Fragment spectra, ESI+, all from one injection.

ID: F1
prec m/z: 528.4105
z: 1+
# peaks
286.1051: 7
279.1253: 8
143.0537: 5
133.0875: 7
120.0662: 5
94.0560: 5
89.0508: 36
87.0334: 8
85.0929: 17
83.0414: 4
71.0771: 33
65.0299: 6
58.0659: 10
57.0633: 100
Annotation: Ion formula probably C26H58NO9+. A better scan would help confirm this. Some main peaks are unassigned, so the spectrum may be mixed. tR 2.4 min.

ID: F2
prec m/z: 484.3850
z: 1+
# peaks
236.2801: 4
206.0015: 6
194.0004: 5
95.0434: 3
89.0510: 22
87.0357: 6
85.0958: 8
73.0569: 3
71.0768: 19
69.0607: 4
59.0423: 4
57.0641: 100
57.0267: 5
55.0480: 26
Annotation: Ion formula C24H54NO8+; adduct and structure open. A better scan would help confirm this. Some main peaks are unassigned, so the spectrum may be mixed. tR 2.4 min.

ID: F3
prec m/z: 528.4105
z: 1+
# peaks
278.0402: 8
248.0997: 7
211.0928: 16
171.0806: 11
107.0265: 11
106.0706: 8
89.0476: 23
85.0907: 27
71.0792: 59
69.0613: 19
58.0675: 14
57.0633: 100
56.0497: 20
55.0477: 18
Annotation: Ion formula probably C26H58NO9+. A better scan would help confirm this. Some main peaks are unassigned, so the spectrum may be mixed. tR 2.4 min.

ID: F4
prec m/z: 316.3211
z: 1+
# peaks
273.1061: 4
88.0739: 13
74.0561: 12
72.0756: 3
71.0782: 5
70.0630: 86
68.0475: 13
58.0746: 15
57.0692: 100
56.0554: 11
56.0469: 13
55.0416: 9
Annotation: Ion formula C19H42NO2+; adduct and structure open. A better scan would help confirm this. Some main peaks are unassigned, so the spectrum may be mixed. tR 2.4 min.

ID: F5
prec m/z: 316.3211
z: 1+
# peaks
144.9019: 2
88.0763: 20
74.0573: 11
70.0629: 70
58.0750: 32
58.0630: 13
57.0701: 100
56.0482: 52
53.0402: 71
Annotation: Ion formula C19H42NO2+; adduct and structure open. Some main peaks are unassigned, so the spectrum may be mixed. tR 2.4 min.

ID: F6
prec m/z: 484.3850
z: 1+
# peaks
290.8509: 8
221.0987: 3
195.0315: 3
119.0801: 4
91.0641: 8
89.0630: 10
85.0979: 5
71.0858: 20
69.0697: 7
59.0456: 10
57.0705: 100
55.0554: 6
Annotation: Likely formula C24H50O8 ([M+NH4]+, ion C24H54NO8+). Likely class: Organooxygen compounds. tR 2.4 min.
Ranked candidates for C24H50O8 [M+NH4]+: CCCCCCCCCCOCCOCCOCCOCCOCCOCCOCCO 50% | CC(C)CCCCCCCOCCOCCOCCOCCOCCOCCOCCO 5% | CCCCCCCCOCCOCCOCCOCCOCCOCCOCCOCC 4% | other 41%
Assigned peaks: m/z 71.0858 C5H11+ | m/z 69.0697 C5H9+ | m/z 57.0705 C4H9+ | m/z 55.0554 C4H7+

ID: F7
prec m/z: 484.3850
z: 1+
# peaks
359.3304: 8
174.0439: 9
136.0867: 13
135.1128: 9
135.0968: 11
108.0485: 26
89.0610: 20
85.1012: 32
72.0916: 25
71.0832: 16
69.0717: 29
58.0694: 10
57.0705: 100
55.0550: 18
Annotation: Tentatively CCCCCCCCCCOCCOCCOCCOCCOCCOCCOCCO or a related isomer (C24H50O8, [M+NH4]+). Likely class: Organooxygen compounds. A better scan would help confirm this. tR 2.4 min.
Ranked candidates for C24H50O8 [M+NH4]+: CCCCCCCCCCOCCOCCOCCOCCOCCOCCOCCO 54% | CC(C)CCCCCCCOCCOCCOCCOCCOCCOCCOCCO 3% | other 43%
Assigned peaks: m/z 89.0610 C4H9O2+ | m/z 85.1012 C6H13+ | m/z 57.0705 C4H9+ | m/z 55.0550 C4H7+

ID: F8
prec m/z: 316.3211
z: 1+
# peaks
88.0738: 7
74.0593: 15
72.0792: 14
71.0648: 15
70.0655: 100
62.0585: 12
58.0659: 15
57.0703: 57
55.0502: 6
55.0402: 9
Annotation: Tentatively 2-[2-hydroxyethyl(pentadecyl)amino]ethanol, CCCCCCCCCCCCCCCN(CCO)CCO or a related isomer (C19H41NO2, [M+H]+). Likely class: Organonitrogen compounds. tR 2.4 min.
Ranked candidates for C19H41NO2 [M+H]+: 2-[2-hydroxyethyl(pentadecyl)amino]ethanol, CCCCCCCCCCCCCCCN(CCO)CCO 53% | other 47%
Assigned peaks: m/z 88.0738 C4H10NO+ | m/z 74.0593 C3H8NO+ | m/z 72.0792 C4H10N+ | m/z 70.0655 C4H8N+ | m/z 62.0585 C2H8NO+ | m/z 58.0659 C3H8N+ | m/z 57.0703 C4H9+

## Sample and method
Source: Antarctic bacteria
Instrument: Agilent QTOF
Medium: ES
Treatment: lipopolysaccharide (LPS)
Data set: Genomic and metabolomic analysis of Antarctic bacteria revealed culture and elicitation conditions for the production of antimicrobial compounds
Keywords: Metabolome, Antarctic, Bacteria
MassIVE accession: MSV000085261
